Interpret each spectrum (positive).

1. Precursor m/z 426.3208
(119.087,3)
(133.103,3)
(147.117,7) C11H15+
(157.102,3)
(159.116,6) C12H15+
(167.107,3)
(169.102,3)
(185.132,3)
(211.147,4)
(245.154,5)
(247.174,6)
(259.171,5)
(261.187,5)
(311.202,3)
(319.237,3)
(353.244,23)
(354.247,7)
(355.262,22) C24H35O2+ loss of H9NO3
(356.267,4)
(371.258,27)
(372.257,6)
(373.274,100) C24H37O3+ loss of 2 H2O + NH3
(374.275,16)
(375.283,3)
(389.272,5)
(391.286,10) C24H39O4+ loss of H2O + NH3
(392.294,4)
(426.317,11) C24H44NO5+ (precursor)
Interpretation: Likely cholic acid, CC(CCC(=O)O)C1CCC2C3C(O)CC4CC(O)CCC4(C)C3CC(O)C12C or a close isomer (C24H40O5, [M+NH4]+). RT 4.5 min.
Chance of each structure for C24H40O5 [M+NH4]+: 12% cholic acid, CC(CCC(=O)O)C1CCC2C3C(O)CC4CC(O)CCC4(C)C3CC(O)C12C | 5% 3alpha,11beta,12beta-Trihydroxy-5beta-cholan-24-oic Acid, CC(CCC(=O)O)C1CCC2C3CCC4CC(O)CCC4(C)C3C(O)C(O)C12C | 5% 1,3,12-Trihydroxycholan-24-oic acid, CC(CCC(=O)O)C1CCC2C3CCC4CC(O)CC(O)C4(C)C3CC(O)C12C | 4% 3a,4b,12a-Trihydroxy-5b-cholanoic acid, CC(CCC(=O)O)C1CCC2C3CCC4C(O)C(O)CCC4(C)C3CC(O)C12C | 4% avicholic acid, CC(CCC(=O)O)C1C(O)CC2C3C(O)CC4CC(O)CCC4(C)C3CCC21C | 70% other

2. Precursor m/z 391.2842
(95.081,4)
(119.087,9) C9H11+
(121.101,5) C9H13+
(128.066,5)
(131.087,5)
(135.116,4) C10H15+
(137.062,6)
(143.080,4)
(147.115,5)
(159.116,7) C12H15+
(161.132,16) C12H17+
(165.129,6) C11H17O+
(175.151,4)
(185.136,7)
(187.151,5)
(193.123,4)
(207.140,15)
(211.147,4) C16H19+ loss of C8H20O4
(223.175,6)
(231.172,9)
(245.149,6)
(247.168,4) C16H23O2+ loss of C8H16O2
(261.191,5)
(269.083,8)
(273.187,5) C18H25O2+ loss of C6H14O2
(337.247,5)
(353.251,21)
(355.263,32) C24H35O2+ loss of 2 H2O
(356.264,9)
(369.195,6)
(371.260,12)
(372.257,6)
(373.272,100) C24H37O3+ loss of H2O
(374.279,19)
(389.271,10)
(391.281,21) C24H39O4+ (precursor)
Interpretation: [M+H-H2O]+ of C24H40O5; a weak lead is cholic acid, CC(CCC(=O)O)C1CCC2C3C(O)CC4CC(O)CCC4(C)C3CC(O)C12C or something close to it. RT 4.5 min.
Chance of each structure: 6% 3beta-Hydroxy-11-oxo-5beta-cholan-24-oic Acid, CC(CCC(=O)O)C1CCC2C3CCC4CC(O)CCC4(C)C3C(=O)CC12C as [M+H]+ | 4% cholic acid, CC(CCC(=O)O)C1CCC2C3C(O)CC4CC(O)CCC4(C)C3CC(O)C12C as [M+H-H2O]+ | 4% 3a,7k-chenodeoxy-cholic-acid, CC(CCC(=O)O)C1CCC2C3C(=O)CC4CC(O)CCC4(C)C3CCC12C as [M+H]+ | 86% other

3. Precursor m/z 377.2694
(81.071,5) C6H9+
(93.071,6) C7H9+
(109.101,7) C8H13+
(117.068,5)
(120.078,6)
(121.099,8)
(129.070,6) C10H9+
(133.100,10) C10H13+
(135.082,5)
(135.122,6)
(137.095,5) C9H13O+
(145.101,5) C11H13+
(147.115,8)
(149.097,7) C10H13O+
(161.133,10) C12H17+
(171.116,11) C13H15+
(173.098,6)
(173.133,8) C13H17+
(177.089,6)
(211.150,8)
(217.165,9)
(221.153,6) C14H21O2+ loss of C9H16O2
(233.158,9)
(298.150,5)
(314.268,5)
(323.241,8)
(341.247,90) C23H33O2+ loss of 2 H2O
(342.250,16)
(355.182,5)
(359.181,7)
(359.257,100) C23H35O3+ loss of H2O
(360.262,16)
(365.138,6)
(375.194,6)
(375.260,7)
(377.267,13)
Interpretation: Ion C23H37O4+, likely [M+H]+ of C23H36O4; structure open. RT 4.2 min.

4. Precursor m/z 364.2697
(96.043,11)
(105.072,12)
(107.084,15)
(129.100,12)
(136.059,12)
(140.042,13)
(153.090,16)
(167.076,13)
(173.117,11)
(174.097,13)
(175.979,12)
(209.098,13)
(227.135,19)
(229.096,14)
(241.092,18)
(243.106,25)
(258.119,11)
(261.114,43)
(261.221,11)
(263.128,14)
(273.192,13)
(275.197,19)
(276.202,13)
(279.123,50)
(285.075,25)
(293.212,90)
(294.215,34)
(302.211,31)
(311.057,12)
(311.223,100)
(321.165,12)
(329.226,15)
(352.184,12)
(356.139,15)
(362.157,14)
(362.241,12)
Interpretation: Tentative composition C18H38NO6+. Some main peaks are unassigned, so the spectrum may be mixed. RT 4.4 min.

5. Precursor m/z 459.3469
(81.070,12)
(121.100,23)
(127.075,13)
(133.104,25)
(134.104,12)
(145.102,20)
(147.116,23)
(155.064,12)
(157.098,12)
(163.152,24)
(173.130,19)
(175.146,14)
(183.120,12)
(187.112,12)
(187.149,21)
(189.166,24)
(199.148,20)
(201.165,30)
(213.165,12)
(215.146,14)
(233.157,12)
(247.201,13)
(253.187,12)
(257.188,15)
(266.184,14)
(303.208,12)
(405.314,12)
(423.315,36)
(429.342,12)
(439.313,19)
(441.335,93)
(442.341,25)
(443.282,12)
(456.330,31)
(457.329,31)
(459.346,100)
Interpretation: The ion is C29H47O4+. RT 4.5 min.

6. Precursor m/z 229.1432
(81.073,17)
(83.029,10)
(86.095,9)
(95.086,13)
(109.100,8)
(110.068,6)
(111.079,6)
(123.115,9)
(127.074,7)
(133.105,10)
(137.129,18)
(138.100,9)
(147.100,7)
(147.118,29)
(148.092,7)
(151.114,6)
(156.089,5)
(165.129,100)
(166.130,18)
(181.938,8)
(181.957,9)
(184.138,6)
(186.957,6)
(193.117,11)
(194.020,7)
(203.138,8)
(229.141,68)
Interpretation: Fragments with one fitting formula: 95.086 C7H11+. RT 4.1 min.

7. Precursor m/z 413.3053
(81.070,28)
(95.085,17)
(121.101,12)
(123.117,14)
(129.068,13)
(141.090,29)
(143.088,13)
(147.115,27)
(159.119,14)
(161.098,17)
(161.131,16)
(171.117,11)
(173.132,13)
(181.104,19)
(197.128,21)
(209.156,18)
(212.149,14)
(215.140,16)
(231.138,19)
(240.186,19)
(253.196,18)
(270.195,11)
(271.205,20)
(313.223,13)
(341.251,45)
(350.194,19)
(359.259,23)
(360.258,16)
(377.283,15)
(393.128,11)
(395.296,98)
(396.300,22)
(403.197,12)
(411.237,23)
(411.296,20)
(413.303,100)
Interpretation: The ion is C27H41O3+. RT 4.2 min.

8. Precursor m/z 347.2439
(93.070,8) C7H9+
(119.083,15)
(123.114,10)
(125.059,8) C7H9O2+
(129.059,6)
(135.121,10)
(145.096,11)
(150.099,8)
(167.069,8)
(169.031,7)
(173.131,8)
(204.138,8)
(210.201,6)
(220.171,7)
(235.171,10) C15H23O2+ loss of C3H12O4
(236.132,9)
(237.222,13) C16H29O+ loss of C2H6O5
(245.119,9)
(257.189,9) C18H25O+ loss of H10O5
(259.120,9)
(274.239,7)
(275.124,11)
(275.198,12)
(285.086,11)
(292.129,9)
(293.210,100) C18H29O3+ loss of 3 H2O
(294.217,18)
(309.261,10)
(310.259,10)
(311.222,67) C18H31O4+ loss of 2 H2O
(312.223,14)
(315.174,9)
(338.179,11)
(345.176,12)
(345.287,8)
(347.243,14) C18H35O6+ (precursor)
Interpretation: Ion C18H35O6+, likely [M+H]+ of C18H34O6; structure open. RT 4.4 min.
Chance of each structure for C18H34O6 [M+H]+: 38% Phloionic acid, O=C(O)CCCCCCCC(O)C(O)CCCCCCCC(=O)O | 62% other

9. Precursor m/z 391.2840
(119.086,5) C9H11+
(133.102,5) C10H13+
(145.102,3)
(147.117,6) C11H15+
(161.134,7)
(207.140,6)
(225.165,3)
(231.174,4)
(247.170,9) C16H23O2+ loss of C8H16O2
(261.186,8) C17H25O2+ loss of C7H14O2
(355.264,40) C24H35O2+ loss of 2 H2O
(356.265,6)
(373.274,100) C24H37O3+ loss of H2O
(374.276,14)
(391.285,7) C24H39O4+ (precursor)
Interpretation: [M+H-H2O]+ of C24H40O5; a weak lead is cholic acid, CC(CCC(=O)O)C1CCC2C3C(O)CC4CC(O)CCC4(C)C3CC(O)C12C or something close to it. RT 4.5 min.
Chance of each structure: 6% 3beta-Hydroxy-11-oxo-5beta-cholan-24-oic Acid, CC(CCC(=O)O)C1CCC2C3CCC4CC(O)CCC4(C)C3C(=O)CC12C as [M+H]+ | 4% cholic acid, CC(CCC(=O)O)C1CCC2C3C(O)CC4CC(O)CCC4(C)C3CC(O)C12C as [M+H-H2O]+ | 4% 3a,7k-chenodeoxy-cholic-acid, CC(CCC(=O)O)C1CCC2C3C(=O)CC4CC(O)CCC4(C)C3CCC12C as [M+H]+ | 86% other

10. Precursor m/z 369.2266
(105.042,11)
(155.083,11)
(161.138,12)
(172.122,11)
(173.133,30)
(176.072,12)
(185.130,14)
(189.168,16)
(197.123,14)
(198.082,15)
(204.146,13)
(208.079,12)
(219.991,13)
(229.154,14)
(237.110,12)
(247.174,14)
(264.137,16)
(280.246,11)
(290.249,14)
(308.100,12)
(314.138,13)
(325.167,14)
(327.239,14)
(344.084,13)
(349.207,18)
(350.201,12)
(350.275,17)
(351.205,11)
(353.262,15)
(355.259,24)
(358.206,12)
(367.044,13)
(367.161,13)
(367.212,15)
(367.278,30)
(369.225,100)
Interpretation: Tentative composition C18H34NaO6+. This ion alone may not settle the call. Some main peaks are unassigned, so the spectrum may be mixed. RT 4.4 min.

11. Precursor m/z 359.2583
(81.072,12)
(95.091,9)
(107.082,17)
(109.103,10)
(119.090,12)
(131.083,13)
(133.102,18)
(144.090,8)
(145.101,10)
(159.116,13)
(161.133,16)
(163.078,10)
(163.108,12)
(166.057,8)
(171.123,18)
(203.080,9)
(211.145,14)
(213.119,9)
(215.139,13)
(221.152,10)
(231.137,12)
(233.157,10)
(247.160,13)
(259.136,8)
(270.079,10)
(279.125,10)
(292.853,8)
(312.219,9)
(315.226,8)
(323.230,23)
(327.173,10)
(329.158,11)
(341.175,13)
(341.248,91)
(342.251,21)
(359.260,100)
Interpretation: The ion is C23H35O3+. RT 4.2 min.

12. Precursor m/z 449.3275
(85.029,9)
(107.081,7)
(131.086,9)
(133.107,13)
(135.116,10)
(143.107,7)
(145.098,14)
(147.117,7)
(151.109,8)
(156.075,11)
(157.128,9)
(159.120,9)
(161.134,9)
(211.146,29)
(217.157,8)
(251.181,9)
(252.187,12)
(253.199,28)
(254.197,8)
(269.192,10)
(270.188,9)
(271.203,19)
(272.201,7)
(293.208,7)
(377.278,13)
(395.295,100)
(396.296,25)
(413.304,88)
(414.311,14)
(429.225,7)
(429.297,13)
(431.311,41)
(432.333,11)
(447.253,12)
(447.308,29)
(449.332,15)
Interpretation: The ion is C27H45O5+. RT 4.2 min.

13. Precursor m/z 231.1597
(81.068,7)
(83.084,25)
(97.065,8) C6H9O+ loss of C6H14O3
(97.101,5) C7H13+ loss of C5H10O4
(107.087,5)
(111.081,22) C7H11O+ loss of C5H12O3
(115.068,7)
(119.002,10)
(121.099,10)
(123.116,8) C9H15+ loss of C3H8O4
(125.097,7) C8H13O+ loss of C4H10O3
(125.138,7)
(129.093,13)
(149.133,40) C11H17+ loss of CH6O4
(166.070,11)
(167.142,65) C11H19O+ loss of CH2O2 + H2O
(168.145,18)
(169.147,10)
(175.103,6)
(176.116,8)
(185.119,6)
(185.153,100) C11H21O2+ loss of CH2O2
(186.078,10)
(189.087,8)
(195.097,9)
(204.169,7)
(210.061,10)
(212.164,8)
(213.125,16)
(213.150,9) C12H21O3+ loss of H2O
(217.140,9)
(231.161,50) C12H23O4+ (precursor)
Interpretation: Ion C12H23O4+, likely [M+H]+ of C12H22O4; structure open. RT 4.4 min.

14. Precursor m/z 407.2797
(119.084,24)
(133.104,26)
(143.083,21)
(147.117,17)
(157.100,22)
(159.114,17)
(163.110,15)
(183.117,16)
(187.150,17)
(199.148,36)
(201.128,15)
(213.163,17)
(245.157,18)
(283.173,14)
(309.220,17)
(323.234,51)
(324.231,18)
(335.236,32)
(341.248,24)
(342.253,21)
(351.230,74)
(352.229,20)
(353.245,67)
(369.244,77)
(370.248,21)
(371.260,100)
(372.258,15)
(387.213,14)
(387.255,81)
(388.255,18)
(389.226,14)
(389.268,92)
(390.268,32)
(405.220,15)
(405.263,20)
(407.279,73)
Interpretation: The ion is C24H39O5+. RT 4.5 min.

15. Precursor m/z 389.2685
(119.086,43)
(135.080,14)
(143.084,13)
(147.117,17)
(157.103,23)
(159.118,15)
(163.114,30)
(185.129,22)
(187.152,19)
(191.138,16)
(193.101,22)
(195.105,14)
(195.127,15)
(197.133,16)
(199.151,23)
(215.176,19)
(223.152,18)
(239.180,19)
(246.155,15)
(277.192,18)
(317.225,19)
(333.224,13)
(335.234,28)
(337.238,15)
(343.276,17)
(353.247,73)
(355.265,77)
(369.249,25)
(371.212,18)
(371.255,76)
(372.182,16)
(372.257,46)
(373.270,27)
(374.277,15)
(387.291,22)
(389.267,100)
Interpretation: The ion is C24H37O4+. RT 4.4 min.

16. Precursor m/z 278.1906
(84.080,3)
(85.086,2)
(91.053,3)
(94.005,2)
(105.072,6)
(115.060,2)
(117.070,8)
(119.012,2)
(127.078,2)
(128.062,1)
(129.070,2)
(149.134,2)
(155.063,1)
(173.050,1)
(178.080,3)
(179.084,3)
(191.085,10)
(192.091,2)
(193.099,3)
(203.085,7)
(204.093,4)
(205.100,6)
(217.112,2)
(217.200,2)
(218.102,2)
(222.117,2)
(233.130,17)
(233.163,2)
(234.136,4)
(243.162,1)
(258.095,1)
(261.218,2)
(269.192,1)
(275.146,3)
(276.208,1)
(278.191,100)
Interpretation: The ion is C20H24N+. This scan alone may not settle the call. RT 4.4 min.

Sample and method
Source: Mus musculus
MS platform: Bruker impact HD (Q-TOF)
Sample: material: cecum; time: embryonic day 17.5
Study: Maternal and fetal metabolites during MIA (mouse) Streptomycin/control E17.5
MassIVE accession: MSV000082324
